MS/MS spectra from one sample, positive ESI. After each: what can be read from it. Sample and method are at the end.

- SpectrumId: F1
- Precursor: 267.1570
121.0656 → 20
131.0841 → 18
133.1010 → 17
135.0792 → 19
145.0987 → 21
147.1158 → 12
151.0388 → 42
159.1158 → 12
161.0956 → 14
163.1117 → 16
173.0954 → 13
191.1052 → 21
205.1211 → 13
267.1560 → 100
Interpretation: No annotation. RT = 2.9 min

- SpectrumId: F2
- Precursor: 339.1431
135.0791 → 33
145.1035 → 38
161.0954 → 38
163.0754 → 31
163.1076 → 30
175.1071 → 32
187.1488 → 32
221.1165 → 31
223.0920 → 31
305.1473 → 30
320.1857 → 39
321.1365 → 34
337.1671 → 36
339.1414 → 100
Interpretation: Ion C17H23O7+, likely [M+H]+ of C17H22O7; structure open. RT = 2.9 min

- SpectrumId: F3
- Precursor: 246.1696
119.0850 → 15 "C9H11+"
131.0853 → 13 "C10H11+"
133.1027 → 11
137.0963 → 12 "C9H13O+"
147.1168 → 9
149.0960 → 14 "C10H13O+ loss of C2H11NO3"
157.1027 → 12
163.1104 → 10
168.1372 → 100 "C10H18NO+ loss of C2H6O3"
175.1091 → 16
186.1473 → 64
187.1049 → 14
187.1487 → 9
191.1031 → 11
Interpretation: Best ion formula, uncertain: C12H24NO4+. RT = 2.9 min

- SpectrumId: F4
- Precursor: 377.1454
97.0655 → 5 "C6H9O+"
99.0448 → 9 "C5H7O2+"
109.0656 → 11 "C7H9O+"
151.0750 → 5 "C9H11O2+"
172.0831 → 11
179.1070 → 8 "C11H15O2+"
181.0852 → 5 "C10H13O3+"
200.0839 → 6
216.0773 → 10 "C11H10N3O2+"
223.1279 → 6
243.0869 → 100
244.0887 → 12
360.2171 → 5
377.1456 → 20 "C17H21N4O6+ precursor"
Interpretation: Tentatively Riboflavin, Cc1cc2nc3c(=O)[nH]c(=O)nc-3n(CC(O)C(O)C(O)CO)c2cc1C (C17H20N4O6, [M+H]+). Likely class: Pteridines and derivatives. RT = 2.7 min.
Ranked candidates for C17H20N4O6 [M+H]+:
  Riboflavin, Cc1cc2nc3c(=O)[nH]c(=O)nc-3n(CC(O)C(O)C(O)CO)c2cc1C: 0.61
  Cc1ccc2c(nc3c(=O)[nH]c(=O)nc-3n2CC(O)C(O)C(O)CO)c1C: 0.07
  other: 0.32

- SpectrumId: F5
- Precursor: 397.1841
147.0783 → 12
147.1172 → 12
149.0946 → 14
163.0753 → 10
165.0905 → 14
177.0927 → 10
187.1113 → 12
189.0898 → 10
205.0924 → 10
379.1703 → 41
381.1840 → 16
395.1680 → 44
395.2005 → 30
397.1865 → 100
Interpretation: Best ion formula, uncertain: C20H29O8+. A better scan would help confirm this. RT = 3.1 min

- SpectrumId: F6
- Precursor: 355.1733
119.0848 → 9 "C9H11+"
139.0748 → 10 "C8H11O2+"
147.0806 → 13 "C10H11O+"
149.0940 → 11 "C8H14NaO+"
155.0695 → 10 "C8H11O3+"
177.0891 → 11 "C9H14NaO2+"
187.1083 → 11 "C11H16NaO+"
193.0839 → 9 "C9H14NaO3+"
201.1267 → 10 "C14H17O+"
337.1637 → 11
339.1752 → 9
353.1551 → 37
353.1914 → 20
355.1718 → 100 "C16H28NaO7+ precursor"
Interpretation: Best ion formula, uncertain: C16H28NaO7+. A better scan would help confirm this. RT = 2.8 min

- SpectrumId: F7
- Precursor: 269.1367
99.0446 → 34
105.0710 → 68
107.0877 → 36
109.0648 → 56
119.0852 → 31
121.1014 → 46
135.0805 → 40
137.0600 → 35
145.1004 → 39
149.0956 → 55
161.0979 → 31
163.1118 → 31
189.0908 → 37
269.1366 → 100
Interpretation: Low-mass fragments fit 163.1118 C11H15O+, 135.0805 C9H11O+, 119.0852 C9H11+, 109.0648 C7H9O+, 99.0446 C5H7O2+. RT = 2.6 min

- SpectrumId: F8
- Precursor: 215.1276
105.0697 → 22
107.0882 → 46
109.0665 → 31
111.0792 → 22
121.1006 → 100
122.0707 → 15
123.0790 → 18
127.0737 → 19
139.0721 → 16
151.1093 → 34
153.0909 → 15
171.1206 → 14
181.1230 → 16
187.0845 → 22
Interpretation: Best ion formula, uncertain: C11H19O4+. Some main peaks are unassigned, so the spectrum may be mixed. RT = 2.6 min

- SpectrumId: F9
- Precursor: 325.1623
105.0729 → 9
109.0651 → 15 "C7H9O+"
119.0829 → 9
123.0786 → 11 "C6H12NaO+"
135.0793 → 8
145.1021 → 8
149.0959 → 11 "C10H13O+"
159.1181 → 8
161.0950 → 15 "C11H13O+"
173.0968 → 11 "C12H13O+"
305.1349 → 13
307.1530 → 26 "C15H24NaO5+ loss of H2O"
323.1462 → 29
325.1620 → 100 "C15H26NaO6+ precursor"
Interpretation: Best ion formula, uncertain: C15H26NaO6+. RT = 3.1 min

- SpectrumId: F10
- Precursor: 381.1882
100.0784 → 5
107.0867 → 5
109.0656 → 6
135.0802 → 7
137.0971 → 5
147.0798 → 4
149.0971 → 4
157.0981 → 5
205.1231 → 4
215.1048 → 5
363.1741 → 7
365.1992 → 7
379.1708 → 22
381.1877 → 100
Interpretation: Best ion formula, uncertain: C18H30NaO7+. RT = 3.0 min

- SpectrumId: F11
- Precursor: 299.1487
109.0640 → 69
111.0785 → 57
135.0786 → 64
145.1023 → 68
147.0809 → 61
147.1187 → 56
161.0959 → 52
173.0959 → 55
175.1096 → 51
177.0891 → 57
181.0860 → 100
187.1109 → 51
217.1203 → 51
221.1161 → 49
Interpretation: The ion is C15H23O6+. RT = 3.0 min

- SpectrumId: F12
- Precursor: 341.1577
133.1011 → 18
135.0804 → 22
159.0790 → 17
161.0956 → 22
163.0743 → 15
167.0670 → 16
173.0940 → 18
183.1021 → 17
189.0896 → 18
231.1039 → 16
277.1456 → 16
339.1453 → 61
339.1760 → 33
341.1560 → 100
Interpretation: Losses from the precursor: C6H12O6 to 161.0956. Low-mass fragments fit 135.0804 C9H11O+. RT = 2.7 min

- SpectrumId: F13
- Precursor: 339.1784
107.0859 → 17 "C8H11+"
111.0814 → 12
123.0802 → 15 "C8H11O+"
135.0796 → 17 "C9H11O+"
147.0810 → 13 "C10H11O+"
177.0884 → 13 "C9H14NaO2+"
183.0988 → 12 "C8H16NaO3+"
185.0930 → 18
189.0910 → 15
219.1049 → 14
323.1821 → 15
337.1322 → 15
337.1620 → 37
339.1777 → 100 "C16H28NaO6+ precursor"
Interpretation: Best ion formula, uncertain: C16H28NaO6+. A better scan would help confirm this. RT = 3.1 min

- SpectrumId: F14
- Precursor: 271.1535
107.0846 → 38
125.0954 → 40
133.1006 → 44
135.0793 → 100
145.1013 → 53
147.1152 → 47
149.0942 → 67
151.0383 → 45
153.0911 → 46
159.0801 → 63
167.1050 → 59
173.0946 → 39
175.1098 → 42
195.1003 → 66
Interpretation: Ion C14H23O5+, likely [M+H]+ of C14H22O5; structure open. RT = 2.9 min

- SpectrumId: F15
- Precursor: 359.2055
109.0643 → 61 "C7H9O+"
111.0800 → 72 "C7H11O+"
137.0961 → 69 "C9H13O+"
139.0748 → 65 "C8H11O2+"
149.0958 → 85 "C10H13O+"
153.0929 → 65
161.0971 → 65
165.0915 → 84 "C10H13O2+"
167.1060 → 73 "C10H15O2+"
175.1105 → 69
181.0872 → 62
183.1017 → 87 "C10H15O3+"
203.1063 → 63
305.1740 → 100 "C18H25O4+ loss of 3 H2O"
Interpretation: Ion C18H31O7+, likely [M+H]+ of C18H30O7; structure open. RT = 3.1 min

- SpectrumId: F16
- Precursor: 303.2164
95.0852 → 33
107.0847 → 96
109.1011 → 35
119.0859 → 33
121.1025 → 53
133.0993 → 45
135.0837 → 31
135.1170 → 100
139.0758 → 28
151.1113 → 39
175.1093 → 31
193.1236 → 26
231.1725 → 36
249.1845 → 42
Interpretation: Best ion formula, uncertain: C16H31O5+. This ion alone may not settle the call. RT = 3.2 min

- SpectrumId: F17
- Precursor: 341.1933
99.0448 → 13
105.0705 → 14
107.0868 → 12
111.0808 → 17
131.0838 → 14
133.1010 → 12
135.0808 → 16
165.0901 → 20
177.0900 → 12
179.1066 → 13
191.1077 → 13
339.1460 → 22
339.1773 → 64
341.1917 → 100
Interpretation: Low-mass fragments fit 135.0808 C9H11O+, 111.0808 C7H11O+, 105.0705 C8H9+, 99.0448 C5H7O2+. RT = 2.9 min

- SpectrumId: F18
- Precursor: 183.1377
95.0860 → 26 "C7H11+ loss of C4H8O2"
99.0445 → 16 "C5H7O2+ loss of C6H12"
105.0708 → 70 "C8H9+ loss of C3H10O2"
107.0865 → 40
109.1016 → 29 "C8H13+ loss of C3H6O2"
115.0542 → 68
119.0845 → 96 "C9H11+ loss of C2H8O2"
121.1012 → 44
123.1168 → 100 "C9H15+ loss of C2H4O2"
124.1210 → 41
131.0855 → 15 "C10H11+ loss of CH8O2"
142.0630 → 31
147.1168 → 38
168.0676 → 21
Interpretation: The ion is C11H19O2+. A better scan would help confirm this. RT = 2.8 min.
Ranked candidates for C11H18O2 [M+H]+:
  6-(3-hexenyl)tetrahydro-2H-pyran-2-one, CCC=CCCC1CCCC(=O)O1: 0.20
  4-Hydroxy-4-methyl-7-decenoic acid gamma-lactone, CCC=CCCC1(C)CCC(=O)O1: 0.04
  5-[(E)-hept-4-enyl]oxolan-2-one, CCC=CCCCC1CCC(=O)O1: 0.04
  other: 0.72

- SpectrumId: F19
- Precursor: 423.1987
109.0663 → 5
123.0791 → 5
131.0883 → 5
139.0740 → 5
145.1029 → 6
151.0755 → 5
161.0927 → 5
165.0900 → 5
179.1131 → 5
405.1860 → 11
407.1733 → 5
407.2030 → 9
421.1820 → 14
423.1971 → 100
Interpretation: Best ion formula, uncertain: C20H32NaO8+. RT = 3.2 min

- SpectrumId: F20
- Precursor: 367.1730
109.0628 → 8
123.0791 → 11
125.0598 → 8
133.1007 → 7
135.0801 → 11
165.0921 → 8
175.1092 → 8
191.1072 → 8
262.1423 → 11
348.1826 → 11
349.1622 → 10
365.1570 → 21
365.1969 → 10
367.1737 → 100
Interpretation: Best ion formula, uncertain: C19H27O7+. A better scan would help confirm this. RT = 3.0 min

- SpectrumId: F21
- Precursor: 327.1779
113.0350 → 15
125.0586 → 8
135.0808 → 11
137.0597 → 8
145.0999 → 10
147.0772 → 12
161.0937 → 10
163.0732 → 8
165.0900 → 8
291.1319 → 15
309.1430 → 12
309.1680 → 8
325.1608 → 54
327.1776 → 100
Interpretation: Losses from the precursor: H2O to 309.1680. Low-mass fragments fit 135.0808 C9H11O+. RT = 2.8 min

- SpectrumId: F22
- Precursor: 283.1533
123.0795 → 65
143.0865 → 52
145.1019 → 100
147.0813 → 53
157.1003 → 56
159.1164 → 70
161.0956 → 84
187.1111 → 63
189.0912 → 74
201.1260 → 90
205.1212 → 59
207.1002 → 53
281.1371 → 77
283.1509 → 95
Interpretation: Low-mass fragments fit 159.1164 C12H15+. RT = 2.8 min

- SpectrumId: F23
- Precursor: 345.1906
105.0700 → 68 "C8H9+"
107.0850 → 85 "C8H11+"
111.0807 → 85 "C7H11O+"
123.0806 → 100 "C8H11O+"
125.0954 → 76 "C8H13O+"
137.0942 → 69
139.0760 → 69 "C8H11O2+"
145.1000 → 65
153.0899 → 71 "C9H13O2+"
163.1112 → 64 "C11H15O+"
167.1060 → 95 "C10H15O2+"
209.1146 → 74
231.1361 → 67
273.1490 → 99 "C17H21O3+ loss of H8O4"
Interpretation: Best ion formula, uncertain: C17H29O7+. RT = 3.2 min.
Ranked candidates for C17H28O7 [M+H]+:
  Monic acid A, CC(=CC(=O)O)CC1OCC(CC2OC2C(C)C(C)O)C(O)C1O: 0.29
  CC(=O)OC1CC(C(C)(C)O)OC2CCC(C)(O)C(C(=O)O)C12C: 0.05
  other: 0.66

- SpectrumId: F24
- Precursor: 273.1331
101.0590 → 16 "C5H9O2+"
109.0648 → 18 "C7H9O+"
125.0952 → 68 "C8H13O+"
139.0769 → 17
149.0961 → 37 "C10H13O+"
153.0911 → 21 "C9H13O2+"
167.1075 → 55
173.0965 → 17 "C12H13O+"
177.0888 → 35
191.1052 → 34
195.1016 → 100 "C11H15O3+ loss of C2H6O3"
196.1049 → 17
203.1076 → 18
209.1171 → 21 "C12H17O3+ loss of CH2O2 + H2O"
Interpretation: Ion C13H21O6+, likely [M+H]+ of C13H20O6; structure open. RT = 2.7 min

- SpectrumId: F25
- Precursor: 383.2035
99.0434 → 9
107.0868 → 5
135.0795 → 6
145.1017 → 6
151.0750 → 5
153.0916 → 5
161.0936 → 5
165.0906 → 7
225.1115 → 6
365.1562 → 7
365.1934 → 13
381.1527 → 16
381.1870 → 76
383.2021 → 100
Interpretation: Candidate ion formulas, none certain: C18H32NaO7+ (score 0.55, explains 65%). Top candidate: [M+Na]+ of C18H32O7. If C18H32NaO7+: main product ions: 365.1934 C18H30NaO6+, 225.1115 C12H17O4+, 165.0906 C10H13O2+, 161.0936 C9H14NaO+, 153.0916 C9H13O2+, 151.0750 C9H11O2+, 135.0795 C9H11O+, 99.0434 C5H7O2+. Losses from the precursor: H2O to 365.1934. RT = 3.0 min

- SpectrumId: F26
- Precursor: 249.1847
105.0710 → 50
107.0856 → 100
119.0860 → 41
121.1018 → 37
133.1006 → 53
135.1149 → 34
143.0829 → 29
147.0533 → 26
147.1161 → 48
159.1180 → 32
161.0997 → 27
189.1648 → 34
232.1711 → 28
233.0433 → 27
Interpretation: The ion is C16H25O2+. Some main peaks are unassigned, so the spectrum may be mixed. RT = 3.2 min

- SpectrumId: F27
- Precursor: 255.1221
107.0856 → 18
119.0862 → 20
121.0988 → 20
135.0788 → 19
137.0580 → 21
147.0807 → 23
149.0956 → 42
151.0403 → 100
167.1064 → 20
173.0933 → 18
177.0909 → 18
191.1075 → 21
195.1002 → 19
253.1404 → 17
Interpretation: Ion C13H19O5+, likely [M+H]+ of C13H18O5; structure open. RT = 2.9 min

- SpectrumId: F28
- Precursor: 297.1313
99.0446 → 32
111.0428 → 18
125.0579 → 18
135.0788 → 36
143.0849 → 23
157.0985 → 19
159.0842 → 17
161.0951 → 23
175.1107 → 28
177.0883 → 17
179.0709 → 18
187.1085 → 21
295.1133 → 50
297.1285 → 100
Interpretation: Losses from the precursor: C6H10O5 to 135.0788. Low-mass fragments fit 143.0849 C11H11+, 99.0446 C5H7O2+. RT = 2.7 min

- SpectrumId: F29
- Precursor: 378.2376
133.1021 → 45
145.1010 → 34
149.0984 → 34
159.1146 → 32
161.0928 → 34 "C6H13N2O3+"
165.0916 → 45 "C10H13O2+"
166.0853 → 38 "C9H12NO2+"
179.1086 → 32
185.1645 → 100 "C10H21N2O+"
191.1039 → 41
305.1728 → 59 "C16H23N3O3+•"
358.2026 → 35
361.1636 → 36
376.2031 → 34
Interpretation: Ion C20H32N3O4+, likely [M+H]+ of C20H31N3O4; structure open. A better scan would help confirm this. RT = 3.2 min.
Ranked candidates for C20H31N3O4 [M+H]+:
  Val-Ile-Phe, CCC(C)C(NC(=O)C(N)C(C)C)C(=O)NC(Cc1ccccc1)C(=O)O: 0.11
  Ile-Val-Phe, CCC(C)C(N)C(=O)NC(C(=O)NC(Cc1ccccc1)C(=O)O)C(C)C: 0.10
  Val-Leu-Phe, CC(C)CC(NC(=O)C(N)C(C)C)C(=O)NC(Cc1ccccc1)C(=O)O: 0.09
  Leu-Val-Phe, CC(C)CC(N)C(=O)NC(C(=O)NC(Cc1ccccc1)C(=O)O)C(C)C: 0.04
  other: 0.66

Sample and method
Organism: Atta texana
Instrument: maXis
Setting: fungus garden layer C
Method: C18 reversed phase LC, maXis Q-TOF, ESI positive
Material: fungus garden
Extract: dichloromethane-methanol (2:1)
Study: 3D Atta texana fungus garden deconstruction - raw data
Repository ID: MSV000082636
